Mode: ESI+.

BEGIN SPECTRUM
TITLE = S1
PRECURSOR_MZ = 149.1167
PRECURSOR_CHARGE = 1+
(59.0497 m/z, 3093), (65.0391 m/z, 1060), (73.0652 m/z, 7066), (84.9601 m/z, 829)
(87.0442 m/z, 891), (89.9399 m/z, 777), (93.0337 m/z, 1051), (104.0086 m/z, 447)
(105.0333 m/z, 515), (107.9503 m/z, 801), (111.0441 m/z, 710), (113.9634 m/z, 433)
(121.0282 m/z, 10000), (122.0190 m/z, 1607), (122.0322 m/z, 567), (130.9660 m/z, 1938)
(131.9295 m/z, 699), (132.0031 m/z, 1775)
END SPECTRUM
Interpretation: C7H17O3+; most likely C7H16O3 as [M+H]+. No structure assigned. tR 0.5 min.

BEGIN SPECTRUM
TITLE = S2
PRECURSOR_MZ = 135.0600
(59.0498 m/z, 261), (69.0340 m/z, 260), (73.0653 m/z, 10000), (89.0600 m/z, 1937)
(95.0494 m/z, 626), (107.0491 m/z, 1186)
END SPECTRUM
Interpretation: Fragments with one fitting formula: 73.0653 C4H9O+. tR 0.5 min.

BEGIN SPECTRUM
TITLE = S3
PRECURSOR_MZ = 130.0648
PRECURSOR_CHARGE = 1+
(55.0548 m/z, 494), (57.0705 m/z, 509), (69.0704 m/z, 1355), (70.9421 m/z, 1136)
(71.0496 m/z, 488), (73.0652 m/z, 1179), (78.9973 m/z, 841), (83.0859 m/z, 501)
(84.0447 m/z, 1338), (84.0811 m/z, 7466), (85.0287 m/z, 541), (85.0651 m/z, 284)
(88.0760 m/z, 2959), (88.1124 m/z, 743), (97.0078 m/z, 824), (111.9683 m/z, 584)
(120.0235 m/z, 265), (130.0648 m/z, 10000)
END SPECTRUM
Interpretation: Tentative composition C9H8N+. This spectrum alone may not be enough to confirm it. tR 0.6 min.

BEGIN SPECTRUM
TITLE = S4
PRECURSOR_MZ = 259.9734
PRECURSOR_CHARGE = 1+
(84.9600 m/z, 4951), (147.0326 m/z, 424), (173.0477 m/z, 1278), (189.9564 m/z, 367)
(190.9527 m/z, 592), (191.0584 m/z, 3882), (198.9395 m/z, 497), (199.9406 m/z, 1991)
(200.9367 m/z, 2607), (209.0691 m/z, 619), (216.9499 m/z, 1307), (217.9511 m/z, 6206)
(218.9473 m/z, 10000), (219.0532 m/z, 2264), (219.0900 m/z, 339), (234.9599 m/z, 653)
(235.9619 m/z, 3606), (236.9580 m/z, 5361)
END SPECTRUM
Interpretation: Reads as inorganic or metal-containing ion. tR 1.1 min.

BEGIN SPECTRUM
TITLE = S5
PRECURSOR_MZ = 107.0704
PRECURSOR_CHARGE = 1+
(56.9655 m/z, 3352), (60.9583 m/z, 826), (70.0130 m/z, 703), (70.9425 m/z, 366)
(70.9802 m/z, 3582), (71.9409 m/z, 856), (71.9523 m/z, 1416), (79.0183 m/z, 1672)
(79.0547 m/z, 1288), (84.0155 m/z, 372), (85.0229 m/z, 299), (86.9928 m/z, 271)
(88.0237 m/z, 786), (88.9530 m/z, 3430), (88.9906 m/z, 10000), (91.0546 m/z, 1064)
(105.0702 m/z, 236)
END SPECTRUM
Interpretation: Tentative composition C4H11O3+. This ion alone may not settle the call. Some main peaks are unassigned, so the spectrum may be mixed. tR 1.3 min.

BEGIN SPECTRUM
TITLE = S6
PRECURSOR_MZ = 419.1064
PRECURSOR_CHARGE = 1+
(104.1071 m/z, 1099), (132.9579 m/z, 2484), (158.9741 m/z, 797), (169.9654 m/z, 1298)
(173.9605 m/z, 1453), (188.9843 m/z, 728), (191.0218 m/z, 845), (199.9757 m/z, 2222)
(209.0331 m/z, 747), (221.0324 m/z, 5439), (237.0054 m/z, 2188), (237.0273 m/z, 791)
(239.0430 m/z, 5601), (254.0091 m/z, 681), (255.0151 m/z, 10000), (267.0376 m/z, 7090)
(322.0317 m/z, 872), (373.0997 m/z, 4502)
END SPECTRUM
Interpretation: Losses from the precursor: C6H12O6 to 239.0430. Fragments with one fitting formula: 104.1071 C5H14NO+. tR 1.5 min.

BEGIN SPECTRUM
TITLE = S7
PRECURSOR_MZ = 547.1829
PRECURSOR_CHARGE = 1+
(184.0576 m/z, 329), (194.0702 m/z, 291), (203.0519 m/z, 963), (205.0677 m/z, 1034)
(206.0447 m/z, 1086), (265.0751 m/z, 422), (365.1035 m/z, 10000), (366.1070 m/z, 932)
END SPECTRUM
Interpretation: C18H36NaO17+; most likely C18H36O17 as [M+Na]+. No structure assigned. This ion alone may not settle the call. tR 1.5 min.
Annotated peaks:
- 203.0519 = C6H12NaO6+
- 205.0677 = C6H14NaO6+
- 365.1035 = C12H22NaO11+

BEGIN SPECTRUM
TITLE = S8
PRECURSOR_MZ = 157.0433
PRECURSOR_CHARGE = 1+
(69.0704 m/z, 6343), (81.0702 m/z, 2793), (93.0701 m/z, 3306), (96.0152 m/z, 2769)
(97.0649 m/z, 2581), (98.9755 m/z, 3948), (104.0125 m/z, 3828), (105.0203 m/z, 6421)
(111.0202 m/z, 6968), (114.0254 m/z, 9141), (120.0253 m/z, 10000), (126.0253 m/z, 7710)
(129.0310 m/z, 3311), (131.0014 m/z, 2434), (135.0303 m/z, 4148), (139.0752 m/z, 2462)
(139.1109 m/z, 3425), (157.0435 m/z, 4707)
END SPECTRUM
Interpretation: Fragments with one fitting formula: 97.0649 C6H9O+, 93.0701 C7H9+, 81.0702 C6H9+, 69.0704 C5H9+. tR 1.6 min.

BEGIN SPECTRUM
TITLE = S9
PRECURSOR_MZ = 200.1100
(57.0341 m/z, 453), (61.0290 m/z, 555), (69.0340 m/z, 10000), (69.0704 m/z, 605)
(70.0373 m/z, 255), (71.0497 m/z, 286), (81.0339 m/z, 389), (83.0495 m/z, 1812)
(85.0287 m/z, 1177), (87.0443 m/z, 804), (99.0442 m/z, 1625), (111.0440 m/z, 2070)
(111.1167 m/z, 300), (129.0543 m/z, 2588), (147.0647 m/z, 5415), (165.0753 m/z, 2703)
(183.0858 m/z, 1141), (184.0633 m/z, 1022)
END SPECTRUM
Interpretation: Fragments with one fitting formula: 83.0495 C5H7O+, 69.0704 C5H9+, 69.0340 C4H5O+. tR 1.6 min.

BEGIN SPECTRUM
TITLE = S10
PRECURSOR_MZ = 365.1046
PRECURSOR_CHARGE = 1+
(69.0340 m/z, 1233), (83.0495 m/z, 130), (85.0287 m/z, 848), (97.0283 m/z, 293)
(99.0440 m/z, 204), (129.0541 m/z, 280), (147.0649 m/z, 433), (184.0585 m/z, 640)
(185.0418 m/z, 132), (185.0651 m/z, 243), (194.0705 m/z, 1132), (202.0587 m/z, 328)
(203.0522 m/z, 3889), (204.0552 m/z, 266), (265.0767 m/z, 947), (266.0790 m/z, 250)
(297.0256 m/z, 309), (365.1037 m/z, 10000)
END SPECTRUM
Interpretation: Likely Trehalose, OCC1OC(OC2OC(CO)C(O)C(O)C2O)C(O)C(O)C1O or a close isomer (C12H22O11, [M+Na]+). tR 1.7 min.
Possible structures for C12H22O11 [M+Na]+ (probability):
- 11% Trehalose, OCC1OC(OC2OC(CO)C(O)C(O)C2O)C(O)C(O)C1O
- 4% OCC1OC(OC2(CO)OCC(O)C(O)C2O)C(O)C(O)C1O
- 85% something else
Annotated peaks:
- 69.0340 = C4H5O+
- 85.0287 = C4H5O2+
- 97.0283 = C5H5O2+
- 99.0440 = C5H7O2+
- 129.0541 = C6H9O3+
- 147.0649 = C6H11O4+
- 185.0651 = C5H13O7+
- 203.0522 = C6H12NaO6+
- 365.1037 = precursor

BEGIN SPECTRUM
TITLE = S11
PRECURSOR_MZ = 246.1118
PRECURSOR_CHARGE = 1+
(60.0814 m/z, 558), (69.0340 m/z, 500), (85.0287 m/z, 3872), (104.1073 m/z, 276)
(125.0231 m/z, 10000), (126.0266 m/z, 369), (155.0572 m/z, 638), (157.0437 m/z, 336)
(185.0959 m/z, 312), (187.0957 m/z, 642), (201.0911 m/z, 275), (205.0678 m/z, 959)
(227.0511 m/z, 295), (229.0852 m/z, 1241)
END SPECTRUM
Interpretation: Tentative composition C14H16NO3+. Likely class: Kavalactones. tR 1.7 min.
Annotated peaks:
- 60.0814 = C3H10N+
- 69.0340 = C4H5O+
- 85.0287 = C4H5O2+
- 125.0231 = C6H5O3+
- 229.0852 = C14H13O3+

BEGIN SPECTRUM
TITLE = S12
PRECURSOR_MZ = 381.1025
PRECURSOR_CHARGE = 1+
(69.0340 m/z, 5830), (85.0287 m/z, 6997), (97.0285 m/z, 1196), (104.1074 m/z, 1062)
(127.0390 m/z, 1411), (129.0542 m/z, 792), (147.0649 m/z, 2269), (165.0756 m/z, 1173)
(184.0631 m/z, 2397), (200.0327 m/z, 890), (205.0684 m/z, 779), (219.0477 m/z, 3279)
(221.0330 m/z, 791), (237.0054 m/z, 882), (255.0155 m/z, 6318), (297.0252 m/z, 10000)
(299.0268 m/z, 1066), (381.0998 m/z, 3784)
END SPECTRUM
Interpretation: Candidate ion formulas, none certain: C15H17N4O8+ 0.51. Top candidate: [M+H]+ of C15H16N4O8. Assuming C15H17N4O8+: main product ions: 147.0649 C6H11O4+, 129.0542 C6H9O3+, 127.0390 C6H7O3+, 97.0285 C5H5O2+, 85.0287 C4H5O2+, 69.0340 C4H5O+. tR 1.8 min.

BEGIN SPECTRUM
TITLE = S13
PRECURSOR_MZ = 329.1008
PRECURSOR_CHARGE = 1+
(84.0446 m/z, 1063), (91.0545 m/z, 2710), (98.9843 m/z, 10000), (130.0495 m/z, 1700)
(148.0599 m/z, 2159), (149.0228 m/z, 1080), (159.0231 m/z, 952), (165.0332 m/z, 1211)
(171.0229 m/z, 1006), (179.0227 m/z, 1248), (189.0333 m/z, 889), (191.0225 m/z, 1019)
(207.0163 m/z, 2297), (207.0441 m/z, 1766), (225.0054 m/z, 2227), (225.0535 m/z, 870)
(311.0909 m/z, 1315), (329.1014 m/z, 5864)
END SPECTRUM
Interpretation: Losses from the precursor: H2O to 311.0909. Fragments with one fitting formula: 130.0495 C5H8NO3+, 91.0545 C7H7+, 84.0446 C4H6NO+. Often a marker: 91.0545 (benzyl or tropylium); isomers are possible. tR 1.8 min.

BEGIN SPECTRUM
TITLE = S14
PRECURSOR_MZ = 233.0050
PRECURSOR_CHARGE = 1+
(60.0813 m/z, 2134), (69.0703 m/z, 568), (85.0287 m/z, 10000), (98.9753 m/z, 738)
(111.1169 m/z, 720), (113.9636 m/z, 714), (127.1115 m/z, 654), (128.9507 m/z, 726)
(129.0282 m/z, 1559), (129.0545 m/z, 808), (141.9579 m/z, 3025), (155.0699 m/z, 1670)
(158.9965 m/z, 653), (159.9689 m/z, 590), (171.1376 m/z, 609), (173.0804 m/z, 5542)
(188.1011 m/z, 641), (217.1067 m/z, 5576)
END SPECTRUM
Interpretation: No confident match or formula. tR 1.9 min.

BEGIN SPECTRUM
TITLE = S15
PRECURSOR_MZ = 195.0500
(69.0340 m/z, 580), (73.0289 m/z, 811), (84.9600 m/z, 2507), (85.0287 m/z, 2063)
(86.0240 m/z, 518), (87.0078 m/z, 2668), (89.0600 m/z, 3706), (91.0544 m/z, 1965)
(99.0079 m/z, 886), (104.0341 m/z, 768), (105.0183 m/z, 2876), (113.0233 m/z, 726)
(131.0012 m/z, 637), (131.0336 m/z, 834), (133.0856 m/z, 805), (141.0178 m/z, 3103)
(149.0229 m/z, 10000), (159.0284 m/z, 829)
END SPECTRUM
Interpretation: Tentative composition C6H11O7+. tR 2.0 min.

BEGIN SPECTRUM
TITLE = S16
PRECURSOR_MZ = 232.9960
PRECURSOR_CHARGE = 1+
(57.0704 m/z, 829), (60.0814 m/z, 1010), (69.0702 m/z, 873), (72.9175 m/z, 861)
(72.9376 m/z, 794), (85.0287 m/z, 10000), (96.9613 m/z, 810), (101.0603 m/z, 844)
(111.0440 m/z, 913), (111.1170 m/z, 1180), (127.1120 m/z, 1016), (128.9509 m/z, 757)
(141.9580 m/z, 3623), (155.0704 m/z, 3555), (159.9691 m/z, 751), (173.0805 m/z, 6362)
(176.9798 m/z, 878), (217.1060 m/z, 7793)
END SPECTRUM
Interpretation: Fragments with one fitting formula: 85.0287 C4H5O2+. Often a marker: 85.0287 (the acylcarnitine marker); isomers are possible. tR 2.0 min.

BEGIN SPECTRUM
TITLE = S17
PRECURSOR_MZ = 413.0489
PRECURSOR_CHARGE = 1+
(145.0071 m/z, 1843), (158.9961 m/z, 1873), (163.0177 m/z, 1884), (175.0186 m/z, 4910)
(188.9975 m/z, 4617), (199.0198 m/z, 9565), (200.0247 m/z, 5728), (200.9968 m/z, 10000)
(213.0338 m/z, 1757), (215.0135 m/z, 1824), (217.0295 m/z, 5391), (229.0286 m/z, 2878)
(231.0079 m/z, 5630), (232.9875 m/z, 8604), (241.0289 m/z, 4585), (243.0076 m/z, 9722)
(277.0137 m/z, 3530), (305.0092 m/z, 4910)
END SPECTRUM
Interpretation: Losses from the precursor: C6H12O6 to 232.9875. tR 2.1 min.

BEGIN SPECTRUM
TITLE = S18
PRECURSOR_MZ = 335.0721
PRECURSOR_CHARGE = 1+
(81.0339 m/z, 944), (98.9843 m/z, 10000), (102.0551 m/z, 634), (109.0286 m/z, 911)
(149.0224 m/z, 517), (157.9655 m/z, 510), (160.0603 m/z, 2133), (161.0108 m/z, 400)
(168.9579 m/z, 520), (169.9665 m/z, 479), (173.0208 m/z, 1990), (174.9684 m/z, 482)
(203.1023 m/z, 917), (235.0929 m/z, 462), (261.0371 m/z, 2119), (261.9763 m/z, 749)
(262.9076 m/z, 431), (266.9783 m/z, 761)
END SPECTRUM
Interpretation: Losses from the precursor: C6H10O5 to 173.0208. Fragments with one fitting formula: 109.0286 C6H5O2+, 102.0551 C4H8NO2+, 81.0339 C5H5O+. tR 2.1 min.

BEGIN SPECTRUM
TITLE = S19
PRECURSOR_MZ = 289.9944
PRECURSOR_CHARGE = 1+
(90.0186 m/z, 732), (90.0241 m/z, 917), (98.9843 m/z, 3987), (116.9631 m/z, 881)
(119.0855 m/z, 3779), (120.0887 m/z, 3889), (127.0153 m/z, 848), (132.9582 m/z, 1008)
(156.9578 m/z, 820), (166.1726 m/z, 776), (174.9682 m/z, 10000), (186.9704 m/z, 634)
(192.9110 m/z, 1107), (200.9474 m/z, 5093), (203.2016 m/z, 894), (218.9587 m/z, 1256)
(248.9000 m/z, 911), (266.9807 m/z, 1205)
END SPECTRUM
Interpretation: Reads as inorganic or metal-containing ion. tR 2.4 min.

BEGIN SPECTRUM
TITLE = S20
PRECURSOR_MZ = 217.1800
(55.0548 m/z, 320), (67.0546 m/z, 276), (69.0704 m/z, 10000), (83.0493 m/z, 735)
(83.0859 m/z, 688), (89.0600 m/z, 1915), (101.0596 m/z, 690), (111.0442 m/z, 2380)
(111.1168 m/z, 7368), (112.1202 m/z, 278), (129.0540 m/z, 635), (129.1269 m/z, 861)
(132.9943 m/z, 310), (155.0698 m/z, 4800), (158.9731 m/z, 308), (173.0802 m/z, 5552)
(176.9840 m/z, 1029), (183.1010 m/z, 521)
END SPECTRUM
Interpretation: C12H25O3+; most likely C12H24O3 as [M+H]+. No structure assigned. tR 3.7 min.
Possible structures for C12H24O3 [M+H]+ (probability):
- 27% CC(C)C(=O)OCC(C)(C)C(O)C(C)C
- 5% (1-hydroxy-2,2,4-trimethylpentan-3-yl) 2-methylpropanoate, CC(C)C(=O)OC(C(C)C)C(C)(C)CO
- 3% 3-hydroxy-2,4,4-trimethylpentyl 2-methylpropanoate, CC(C)C(=O)OCC(C)C(O)C(C)(C)C
- 65% something else
Annotated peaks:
- 69.0704 = C5H9+
- 83.0493 = C5H7O+
- 83.0859 = C6H11+
- 101.0596 = C5H9O2+
- 111.1168 = C8H15+
- 129.1269 = C8H17O+

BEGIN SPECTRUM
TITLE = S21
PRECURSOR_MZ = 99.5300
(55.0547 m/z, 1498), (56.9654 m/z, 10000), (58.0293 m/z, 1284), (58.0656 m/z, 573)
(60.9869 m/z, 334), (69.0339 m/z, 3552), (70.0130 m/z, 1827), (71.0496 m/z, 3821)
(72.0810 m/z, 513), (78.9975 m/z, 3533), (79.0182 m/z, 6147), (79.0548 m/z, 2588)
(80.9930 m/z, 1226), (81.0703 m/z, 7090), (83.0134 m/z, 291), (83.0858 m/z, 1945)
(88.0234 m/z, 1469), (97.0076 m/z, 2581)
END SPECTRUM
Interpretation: Unassigned. tR 5.3 min.

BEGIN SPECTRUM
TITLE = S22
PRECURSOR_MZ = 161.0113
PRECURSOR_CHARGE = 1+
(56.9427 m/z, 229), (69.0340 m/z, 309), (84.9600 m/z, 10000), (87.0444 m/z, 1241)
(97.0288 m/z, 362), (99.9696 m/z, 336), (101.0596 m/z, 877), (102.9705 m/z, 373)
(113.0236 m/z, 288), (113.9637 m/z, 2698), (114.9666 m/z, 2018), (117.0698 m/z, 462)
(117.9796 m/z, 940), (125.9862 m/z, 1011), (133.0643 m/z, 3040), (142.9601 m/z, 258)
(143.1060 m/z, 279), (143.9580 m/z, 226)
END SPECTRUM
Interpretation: Reads as inorganic or metal-containing ion. tR 6.2 min.

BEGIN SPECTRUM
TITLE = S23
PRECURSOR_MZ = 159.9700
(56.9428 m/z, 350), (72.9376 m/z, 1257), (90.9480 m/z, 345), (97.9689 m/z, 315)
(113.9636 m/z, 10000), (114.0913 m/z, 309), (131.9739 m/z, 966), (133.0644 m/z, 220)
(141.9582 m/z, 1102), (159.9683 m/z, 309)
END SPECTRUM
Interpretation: Reads as inorganic or metal-containing ion. tR 6.7 min.

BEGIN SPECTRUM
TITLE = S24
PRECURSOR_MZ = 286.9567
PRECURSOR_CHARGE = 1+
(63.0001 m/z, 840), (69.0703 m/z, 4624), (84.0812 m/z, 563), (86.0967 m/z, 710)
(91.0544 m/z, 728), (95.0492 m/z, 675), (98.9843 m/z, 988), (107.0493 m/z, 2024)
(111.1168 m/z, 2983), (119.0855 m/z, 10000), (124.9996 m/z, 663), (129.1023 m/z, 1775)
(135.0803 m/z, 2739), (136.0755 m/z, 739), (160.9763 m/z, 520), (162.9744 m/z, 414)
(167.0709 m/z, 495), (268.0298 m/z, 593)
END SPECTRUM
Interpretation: Fragments with one fitting formula: 86.0967 C5H12N+, 84.0812 C5H10N+, 69.0703 C5H9+. tR 7.2 min.

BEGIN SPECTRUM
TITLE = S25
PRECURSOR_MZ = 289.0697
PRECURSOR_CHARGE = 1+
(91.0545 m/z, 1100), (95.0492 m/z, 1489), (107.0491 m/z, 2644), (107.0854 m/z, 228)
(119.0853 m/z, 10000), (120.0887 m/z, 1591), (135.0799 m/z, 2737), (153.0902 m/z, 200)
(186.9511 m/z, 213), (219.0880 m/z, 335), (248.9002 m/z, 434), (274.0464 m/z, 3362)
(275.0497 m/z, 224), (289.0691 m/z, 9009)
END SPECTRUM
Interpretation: C15H13O6+; most likely C15H12O6 as [M+H]+. No structure assigned. tR 7.7 min.

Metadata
The study covers: Bacteria, Fungi
Acquired on: Q Exactive Plus
Material: building material coupon swab
Setting: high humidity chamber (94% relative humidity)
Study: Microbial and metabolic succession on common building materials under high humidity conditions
Keywords: metabolomics, built environment
